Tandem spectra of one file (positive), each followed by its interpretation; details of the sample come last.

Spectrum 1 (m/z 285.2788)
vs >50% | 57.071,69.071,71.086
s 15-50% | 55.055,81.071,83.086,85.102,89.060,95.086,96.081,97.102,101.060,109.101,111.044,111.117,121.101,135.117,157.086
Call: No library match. No confident formula. Fragments with one fitting formula: 71.086 C5H11+, 69.071 C5H9+, 57.071 C4H9+. Observed at 2605 s.

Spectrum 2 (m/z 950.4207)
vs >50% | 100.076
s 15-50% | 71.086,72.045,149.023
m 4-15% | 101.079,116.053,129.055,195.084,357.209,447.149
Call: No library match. No confident formula. Fragments with one fitting formula: 100.076 C5H10NO+, 72.045 C3H6NO+, 71.086 C5H11+. Observed at 2605 s.

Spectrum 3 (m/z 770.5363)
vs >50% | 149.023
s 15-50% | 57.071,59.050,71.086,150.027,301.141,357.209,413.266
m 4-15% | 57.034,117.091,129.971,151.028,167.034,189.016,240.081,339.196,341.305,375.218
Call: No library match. No confident formula. Fragments with one fitting formula: 71.086 C5H11+, 59.050 C3H7O+, 57.034 C3H5O+. Observed at 2606 s.

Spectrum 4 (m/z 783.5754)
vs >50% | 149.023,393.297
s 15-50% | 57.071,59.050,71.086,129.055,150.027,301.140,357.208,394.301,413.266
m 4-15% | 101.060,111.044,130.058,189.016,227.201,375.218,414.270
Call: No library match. No confident formula. Fragments with one fitting formula: 111.044 C6H7O2+, 101.060 C5H9O2+, 71.086 C5H11+. Observed at 2607 s.

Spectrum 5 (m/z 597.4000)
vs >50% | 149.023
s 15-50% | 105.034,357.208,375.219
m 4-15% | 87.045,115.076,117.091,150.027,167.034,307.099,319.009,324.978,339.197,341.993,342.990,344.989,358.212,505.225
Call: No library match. No confident formula. Fragments with one fitting formula: 117.091 C6H13O2+, 115.076 C6H11O2+, 87.045 C4H7O2+. Observed at 2610 s.

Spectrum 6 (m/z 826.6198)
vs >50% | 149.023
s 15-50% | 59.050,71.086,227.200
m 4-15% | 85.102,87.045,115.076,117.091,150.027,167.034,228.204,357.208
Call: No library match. No confident formula. Fragments with one fitting formula: 85.102 C6H13+, 71.086 C5H11+, 59.050 C3H7O+. Observed at 2610 s.

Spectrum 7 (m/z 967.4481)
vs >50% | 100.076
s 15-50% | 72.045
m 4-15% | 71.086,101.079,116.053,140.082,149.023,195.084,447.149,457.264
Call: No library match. No confident formula. Fragments with one fitting formula: 100.076 C5H10NO+, 72.045 C3H6NO+, 71.086 C5H11+. Observed at 2611 s.

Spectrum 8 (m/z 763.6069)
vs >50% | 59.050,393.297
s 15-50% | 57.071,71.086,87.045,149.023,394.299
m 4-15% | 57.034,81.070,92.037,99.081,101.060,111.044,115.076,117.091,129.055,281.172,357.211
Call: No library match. No confident formula. Fragments with one fitting formula: 71.086 C5H11+, 59.050 C3H7O+, 57.071 C4H9+. Observed at 2611 s.

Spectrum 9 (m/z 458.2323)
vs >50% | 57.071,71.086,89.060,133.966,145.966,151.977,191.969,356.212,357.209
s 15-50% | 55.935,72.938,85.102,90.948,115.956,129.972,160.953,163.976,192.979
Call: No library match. No confident formula. Fragments with one fitting formula: 89.060 C4H9O2+, 71.086 C5H11+, 57.071 C4H9+. Observed at 2611 s.

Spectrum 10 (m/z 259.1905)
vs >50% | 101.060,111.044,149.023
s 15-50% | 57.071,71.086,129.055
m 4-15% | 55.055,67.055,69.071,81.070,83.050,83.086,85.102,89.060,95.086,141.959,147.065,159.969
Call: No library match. No confident formula. Fragments with one fitting formula: 101.060 C5H9O2+, 95.086 C7H11+, 71.086 C5H11+. Observed at 2611 s.

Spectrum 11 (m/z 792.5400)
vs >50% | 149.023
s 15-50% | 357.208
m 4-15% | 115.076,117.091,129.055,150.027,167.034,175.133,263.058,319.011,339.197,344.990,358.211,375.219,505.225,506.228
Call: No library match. No confident formula. Fragments with one fitting formula: 117.091 C6H13O2+, 115.076 C6H11O2+. Observed at 2612 s.

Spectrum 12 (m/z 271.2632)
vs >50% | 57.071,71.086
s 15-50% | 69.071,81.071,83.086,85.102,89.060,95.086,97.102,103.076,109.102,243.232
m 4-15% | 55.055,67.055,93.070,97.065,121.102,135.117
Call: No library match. No confident formula. Fragments with one fitting formula: 85.102 C6H13+, 71.086 C5H11+, 69.071 C5H9+. Observed at 2613 s.

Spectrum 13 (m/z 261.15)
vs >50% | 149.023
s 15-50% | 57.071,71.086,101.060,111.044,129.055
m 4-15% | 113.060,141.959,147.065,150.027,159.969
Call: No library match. No confident formula. Fragments with one fitting formula: 129.055 C6H9O3+, 111.044 C6H7O2+, 71.086 C5H11+. Observed at 2613 s.

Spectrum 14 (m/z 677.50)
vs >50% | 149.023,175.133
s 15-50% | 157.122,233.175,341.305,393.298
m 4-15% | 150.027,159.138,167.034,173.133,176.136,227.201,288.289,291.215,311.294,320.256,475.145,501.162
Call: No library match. No confident formula. Fragments with one fitting formula: 173.133 C13H17+, 159.138 C9H19O2+. Observed at 2614 s.

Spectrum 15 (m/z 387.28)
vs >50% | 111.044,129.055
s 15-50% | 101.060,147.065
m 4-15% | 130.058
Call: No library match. No confident formula. Fragments with one fitting formula: 111.044 C6H7O2+, 101.060 C5H9O2+. Observed at 2614 s.

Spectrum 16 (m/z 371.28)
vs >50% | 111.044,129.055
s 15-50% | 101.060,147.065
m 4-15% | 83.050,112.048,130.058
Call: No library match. No confident formula. Fragments with one fitting formula: 129.055 C6H9O3+, 111.044 C6H7O2+, 101.060 C5H9O2+. Observed at 2615 s.

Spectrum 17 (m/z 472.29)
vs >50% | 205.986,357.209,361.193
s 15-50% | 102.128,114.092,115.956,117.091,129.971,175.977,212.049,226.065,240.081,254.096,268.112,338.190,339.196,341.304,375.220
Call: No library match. No confident formula. Fragments with one fitting formula: 117.091 C6H13O2+, 114.092 C6H12NO+, 102.128 C6H16N+. Observed at 2615 s.

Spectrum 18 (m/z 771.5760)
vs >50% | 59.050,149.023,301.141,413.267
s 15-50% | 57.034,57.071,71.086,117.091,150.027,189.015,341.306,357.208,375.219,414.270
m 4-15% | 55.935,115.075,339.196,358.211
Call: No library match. No confident formula. Fragments with one fitting formula: 71.086 C5H11+, 59.050 C3H7O+, 57.071 C4H9+. Observed at 2615 s.

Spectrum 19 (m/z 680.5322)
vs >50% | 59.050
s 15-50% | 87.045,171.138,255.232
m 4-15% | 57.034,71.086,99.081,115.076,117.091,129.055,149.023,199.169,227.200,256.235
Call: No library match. No confident formula. Fragments with one fitting formula: 117.091 C6H13O2+, 87.045 C4H7O2+, 59.050 C3H7O+. Observed at 2616 s.

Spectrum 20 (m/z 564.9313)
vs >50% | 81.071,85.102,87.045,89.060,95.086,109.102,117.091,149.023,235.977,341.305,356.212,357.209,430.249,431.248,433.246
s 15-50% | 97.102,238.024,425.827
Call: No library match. No confident formula. Fragments with one fitting formula: 95.086 C7H11+, 85.102 C6H13+, 81.071 C6H9+. Observed at 2616 s.

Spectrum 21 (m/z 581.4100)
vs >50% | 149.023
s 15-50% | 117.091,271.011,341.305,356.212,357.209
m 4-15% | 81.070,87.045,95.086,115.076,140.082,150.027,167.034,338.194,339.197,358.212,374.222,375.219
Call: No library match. No confident formula. Fragments with one fitting formula: 117.091 C6H13O2+, 95.086 C7H11+, 87.045 C4H7O2+. Observed at 2618 s.

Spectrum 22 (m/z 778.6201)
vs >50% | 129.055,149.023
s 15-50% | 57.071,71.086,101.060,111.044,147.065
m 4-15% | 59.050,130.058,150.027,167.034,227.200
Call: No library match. No confident formula. Fragments with one fitting formula: 129.055 C6H9O3+, 111.044 C6H7O2+, 71.086 C5H11+. Observed at 2619 s.

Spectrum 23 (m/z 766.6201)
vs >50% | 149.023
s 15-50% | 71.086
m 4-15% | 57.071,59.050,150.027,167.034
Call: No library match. No confident formula. Fragments with one fitting formula: 71.086 C5H11+, 59.050 C3H7O+, 57.071 C4H9+. Observed at 2619 s.

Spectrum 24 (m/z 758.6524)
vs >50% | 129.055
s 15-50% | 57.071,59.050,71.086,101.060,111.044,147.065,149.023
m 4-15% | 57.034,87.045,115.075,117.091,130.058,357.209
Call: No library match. No confident formula. Fragments with one fitting formula: 111.044 C6H7O2+, 71.086 C5H11+, 59.050 C3H7O+. Observed at 2620 s.

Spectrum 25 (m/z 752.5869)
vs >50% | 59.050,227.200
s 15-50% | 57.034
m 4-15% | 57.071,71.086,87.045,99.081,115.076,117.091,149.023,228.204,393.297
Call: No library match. No confident formula. Fragments with one fitting formula: 117.091 C6H13O2+, 59.050 C3H7O+, 57.034 C3H5O+. Observed at 2621 s.

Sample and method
Organism: Theonella swinhoei
Mass spectrometer: Q Exactive
Study design: Extracts of whole Theonella swinhoei (yellow chemotype) sponge were compared with two Entotheonella-enriched cell fractions obtained by differential centrifugation. The aim is to link the sponge's polyketides and modified peptides to the Entotheonella symbiont.
Material: whole sponge
Strain: yellow chemotype
Study: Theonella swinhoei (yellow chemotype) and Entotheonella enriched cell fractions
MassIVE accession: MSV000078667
